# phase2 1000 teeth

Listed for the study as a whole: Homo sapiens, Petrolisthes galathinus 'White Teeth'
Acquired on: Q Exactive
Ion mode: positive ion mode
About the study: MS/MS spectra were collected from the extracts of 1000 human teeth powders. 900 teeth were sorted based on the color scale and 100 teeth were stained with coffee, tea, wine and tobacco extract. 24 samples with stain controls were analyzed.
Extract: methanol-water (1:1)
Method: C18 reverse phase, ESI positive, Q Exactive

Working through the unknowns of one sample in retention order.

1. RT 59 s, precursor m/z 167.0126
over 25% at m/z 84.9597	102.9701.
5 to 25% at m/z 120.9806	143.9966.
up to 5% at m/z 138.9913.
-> Likely inorganic or metal-containing ion. Confidence 0.80.

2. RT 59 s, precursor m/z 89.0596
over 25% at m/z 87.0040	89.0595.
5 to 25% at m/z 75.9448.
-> The ion is C4H9O2+. A better scan would help confirm this.

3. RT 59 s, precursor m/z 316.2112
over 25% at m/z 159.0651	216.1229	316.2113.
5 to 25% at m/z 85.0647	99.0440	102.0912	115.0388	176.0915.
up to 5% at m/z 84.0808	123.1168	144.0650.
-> Tentatively COC(=O)CCC(=O)OCCN1C(C)(C)CC(O)CC1(C)C (C16H29NO5, [M+H]+). Confidence 0.66.
Peak formulas, by exact mass: 84.0808 C5H10N+; 85.0647 C5H9O+; 99.0440 C5H7O2+; 102.0912 C5H12NO+; 115.0388 C5H7O3+; 123.1168 C9H15+; 159.0651 C7H11O4+; 176.0915 C7H14NO4+; 216.1229 C10H18NO4+; 316.2113 precursor
Chance of each structure for C16H29NO5 [M+H]+: COC(=O)CCC(=O)OCCN1C(C)(C)CC(O)CC1(C)C, p=0.66; C=C(CC(=O)OC)OOCCN1C(C)(C)CC(O)CC1(C)C, p=0.06; COC(=O)CCC(=O)OCCN1C(C)(C)CCC(O)C1(C)C, p=0.03; other, p=0.25
